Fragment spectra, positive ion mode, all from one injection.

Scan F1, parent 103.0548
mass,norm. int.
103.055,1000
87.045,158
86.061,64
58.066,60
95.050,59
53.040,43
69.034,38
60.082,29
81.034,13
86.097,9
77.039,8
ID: The ion is C8H7+. Possibly formed in the source. Retention time: 7.2 min.

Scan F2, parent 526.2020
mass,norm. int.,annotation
526.203,1000,C21H33N3NaO11+ (precursor)
351.154,385,C15H24N2NaO6+
298.090,290,
397.159,169,C16H26N2NaO8+
352.157,84,
226.069,58,C8H13NNaO5+
379.149,56,C16H24N2NaO7+
299.093,41,
398.162,32,
279.097,24,C11H16N2NaO5+
208.058,24,
480.196,20,
138.055,16,C7H8NO2+
ID: Ion formula probably C21H33N3NaO11+. Confidence 0.53. Retention time: 7.2 min.

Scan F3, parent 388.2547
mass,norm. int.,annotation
89.060,1000,C4H9O2+
209.154,976,C13H21O2+
98.097,967,
371.229,949,C16H35O9+ (loss of NH3)
125.097,482,C8H13O+
133.086,433,C6H13O3+
149.097,406,C10H13O+
227.165,280,C13H23O3+
191.144,241,C13H19O+
158.118,238,C8H16NO2+
372.233,198,
69.071,192,C5H9+
177.113,153,C8H17O4+
86.097,144,
153.091,141,C9H13O2+
107.086,126,C8H11+
151.113,123,C10H15O+
320.171,109,
ID: Ion formula probably C16H38NO9+. Confidence 0.85. Retention time: 7.3 min.

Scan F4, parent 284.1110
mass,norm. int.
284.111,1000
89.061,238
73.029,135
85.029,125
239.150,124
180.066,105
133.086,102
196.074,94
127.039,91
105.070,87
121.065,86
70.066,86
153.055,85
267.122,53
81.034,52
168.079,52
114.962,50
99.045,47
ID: Tentative formulas, best first: C11H19NNaO6+, score 0.47. Fragments with one fitting formula: 133.086 C6H13O3+, 127.039 C6H7O3+, 121.065 C8H9O+, 105.070 C8H9+, 99.045 C5H7O2+, 89.061 C4H9O2+, 85.029 C4H5O2+, 81.034 C5H5O+, 73.029 C3H5O2+, 70.066 C4H8N+. Often a marker: 133.086 (polyethylene glycol unit), 89.061 (polyethylene glycol unit), 70.066 (proline immonium); isomers are possible. Retention time: 7.2 min.

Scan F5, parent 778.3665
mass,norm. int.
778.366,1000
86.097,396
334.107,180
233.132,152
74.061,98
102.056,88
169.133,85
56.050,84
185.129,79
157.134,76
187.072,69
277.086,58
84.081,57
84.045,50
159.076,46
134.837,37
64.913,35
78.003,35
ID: Fragments with one fitting formula: 102.056 C4H8NO2+, 86.097 C5H12N+, 84.081 C5H10N+, 84.045 C4H6NO+, 74.061 C3H8NO+. Often a marker: 86.097 (leucine or isoleucine immonium); isomers are possible. Retention time: 7.3 min.

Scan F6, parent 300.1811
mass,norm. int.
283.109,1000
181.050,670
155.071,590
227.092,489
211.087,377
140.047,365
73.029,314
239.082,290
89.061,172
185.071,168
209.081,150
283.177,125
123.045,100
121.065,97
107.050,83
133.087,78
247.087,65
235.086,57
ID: C15H26NO5+; most likely C15H22O5 as [M+NH4]+. No structure assigned. Some main peaks are unassigned, so the spectrum may be mixed. Retention time: 7.3 min.

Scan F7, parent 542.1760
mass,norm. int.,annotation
542.174,1000,C21H33KN3O11+ (precursor)
72.082,569,C4H10N+
70.066,439,C4H8N+
107.050,238,C7H7O+
84.045,203,C4H6NO+
86.097,181,C5H12N+
171.150,134,C9H19N2O+
427.256,130,
199.144,127,C10H19N2O2+
116.071,124,C5H10NO2+
129.103,72,C6H13N2O+
84.082,70,C5H10N+
101.072,68,C4H9N2O+
245.113,58,
183.066,56,C9H11O4+
201.123,55,
137.060,52,C8H9O2+
317.115,47,
ID: C21H33KN3O11+; most likely C21H33N3O11 as [M+K]+. No structure assigned. Likely class: Carboxylic acids and derivatives. Another ion of the same compound would help confirm this. Confidence 0.80. Retention time: 7.3 min.

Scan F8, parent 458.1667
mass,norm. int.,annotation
440.156,1000,
86.097,769,C5H12N+
422.146,755,
125.048,397,C6H7NO2+•
458.162,340,
72.082,337,C4H10N+
136.076,335,C8H10NO+
152.071,315,C8H10NO2+
441.159,310,
180.066,278,C9H10NO3+
216.087,277,C9H14NO5+
91.055,269,C7H7+
97.029,234,C5H5O2+
198.076,219,C9H12NO4+
423.149,198,
170.082,192,C8H12NO3+
227.176,177,
199.181,169,
ID: C20H28NO11+; most likely C20H27NO11 as [M+H]+. No structure assigned. Confidence 0.85. Retention time: 7.3 min.

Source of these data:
Organism: Cyrtopodium glutiniferum
Instrument: Q Exactive Plus
Study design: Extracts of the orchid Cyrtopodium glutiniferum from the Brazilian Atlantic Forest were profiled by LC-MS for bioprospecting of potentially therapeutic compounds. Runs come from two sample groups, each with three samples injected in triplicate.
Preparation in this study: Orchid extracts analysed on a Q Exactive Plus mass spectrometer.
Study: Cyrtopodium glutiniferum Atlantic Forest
